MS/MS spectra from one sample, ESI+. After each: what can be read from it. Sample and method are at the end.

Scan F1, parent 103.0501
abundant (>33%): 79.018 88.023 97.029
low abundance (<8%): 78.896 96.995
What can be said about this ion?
Unassigned. It comes off at 192 s.

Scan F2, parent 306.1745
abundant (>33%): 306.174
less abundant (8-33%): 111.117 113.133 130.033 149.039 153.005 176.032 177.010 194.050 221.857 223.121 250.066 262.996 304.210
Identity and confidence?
Unassigned. It comes off at 168 s.

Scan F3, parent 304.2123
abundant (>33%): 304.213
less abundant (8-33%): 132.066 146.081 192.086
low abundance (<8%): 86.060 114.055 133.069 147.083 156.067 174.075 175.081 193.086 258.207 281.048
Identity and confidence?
Precursor loses CH2O2 to 258.207. Ranked ion formulas (unconfirmed): C15H30NO5+ (score 0.89, explains 62%). Top candidate: [M+H]+ of C15H29NO5. If C15H30NO5+: assigned ions: 258.207 C14H28NO3+, 192.086 C7H14NO5+, 174.075 C7H12NO4+, 146.081 C6H12NO3+, 132.066 C5H10NO3+, 114.055 C5H8NO2+, 86.060 C4H8NO+. It comes off at 162 s.

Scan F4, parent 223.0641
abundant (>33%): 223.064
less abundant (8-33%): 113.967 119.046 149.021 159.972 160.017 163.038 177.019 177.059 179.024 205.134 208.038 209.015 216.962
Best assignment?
Precursor loses CH2O2 to 177.059. It comes off at 183 s.

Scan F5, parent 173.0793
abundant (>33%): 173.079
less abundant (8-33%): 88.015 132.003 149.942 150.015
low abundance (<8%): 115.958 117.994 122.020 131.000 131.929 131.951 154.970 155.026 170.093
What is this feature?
Ion formula probably C6H14NaO4+. The call may need more than this one scan. It comes off at 194 s.

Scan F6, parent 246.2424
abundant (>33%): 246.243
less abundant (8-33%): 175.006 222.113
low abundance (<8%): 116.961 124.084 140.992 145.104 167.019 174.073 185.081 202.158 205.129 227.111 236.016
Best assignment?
Ion formula probably C14H32NO2+. It comes off at 167 s.

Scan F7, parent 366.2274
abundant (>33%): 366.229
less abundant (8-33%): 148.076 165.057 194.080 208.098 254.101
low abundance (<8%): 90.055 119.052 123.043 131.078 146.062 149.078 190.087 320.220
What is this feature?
Likely formula C20H31NO5 ([M+H]+, ion C20H32NO5+). Class: Carboxylic acids and derivatives. It comes off at 170 s.
Fragment ions: 90.055 C3H8NO2+ | 123.043 C7H7O2+ | 148.076 C9H10NO+ | 165.057 C12H7N+• | 190.087 C11H12NO2+ | 194.080 C10H12NO3+ | 254.101 C12H16NO5+ | 320.220 C19H30NO3+ (CH2O2 lost) | 366.229 precursor

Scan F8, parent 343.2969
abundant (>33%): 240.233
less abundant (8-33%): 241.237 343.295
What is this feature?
Composition C19H39N2O3+; not identified further. Class: Carboxylic acids and derivatives. A better scan would help confirm this. It comes off at 185 s.
Fragment ions: 240.233 C15H30NO+ | 343.295 precursor

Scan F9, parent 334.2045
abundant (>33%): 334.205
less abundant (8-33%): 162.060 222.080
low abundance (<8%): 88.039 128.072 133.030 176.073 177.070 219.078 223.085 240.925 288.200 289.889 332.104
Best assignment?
Composition C16H32NO4S+; not identified further. A better scan would help confirm this. It comes off at 176 s.

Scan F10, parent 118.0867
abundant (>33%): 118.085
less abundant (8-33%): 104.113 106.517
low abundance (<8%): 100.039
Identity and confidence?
Ion formula probably C5H12NO2+. A better scan would help confirm this. It comes off at 202 s.

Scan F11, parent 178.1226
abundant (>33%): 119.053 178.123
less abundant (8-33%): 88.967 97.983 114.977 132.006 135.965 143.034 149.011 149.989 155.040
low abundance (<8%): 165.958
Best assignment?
Composition C11H16NO+; not identified further. A better scan would help confirm this. Much of the strong signal is not assigned to this ion. It comes off at 180 s.

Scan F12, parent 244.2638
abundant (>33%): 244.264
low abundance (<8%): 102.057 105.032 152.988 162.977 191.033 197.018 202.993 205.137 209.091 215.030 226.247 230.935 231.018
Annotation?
Ion formula probably C15H34NO+. A better scan would help confirm this. It comes off at 195 s.

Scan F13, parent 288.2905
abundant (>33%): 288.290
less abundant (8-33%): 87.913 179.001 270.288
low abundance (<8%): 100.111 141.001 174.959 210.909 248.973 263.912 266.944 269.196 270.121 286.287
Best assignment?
Ion formula probably C17H38NO2+. A better scan would help confirm this. It comes off at 196 s.

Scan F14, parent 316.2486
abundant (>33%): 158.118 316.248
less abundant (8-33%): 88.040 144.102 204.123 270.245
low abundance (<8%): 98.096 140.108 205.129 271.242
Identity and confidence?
Ion formula probably C17H34NO4+. A better scan would help confirm this. It comes off at 178 s.

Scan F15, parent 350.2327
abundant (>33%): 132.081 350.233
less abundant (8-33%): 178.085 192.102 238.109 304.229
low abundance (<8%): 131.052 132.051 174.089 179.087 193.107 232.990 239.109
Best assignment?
Composition C20H32NO4+; not identified further. A better scan would help confirm this. It comes off at 186 s.
Fragment ions: 132.081 C9H10N+ | 178.085 C10H12NO2+ | 192.102 C11H14NO2+ | 350.233 precursor
Chance of each structure for C20H31NO4 [M+H]+: CC(C)(C)OC(=O)CCNC(Cc1ccccc1)C(=O)OC(C)(C)C: 0.12 | not listed: 0.88

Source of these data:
Sample origin: Mus musculus
Mass spectrometer: Bruker impact HD (Q-TOF)
Sample metadata: time: embryonic day 15.5
Study: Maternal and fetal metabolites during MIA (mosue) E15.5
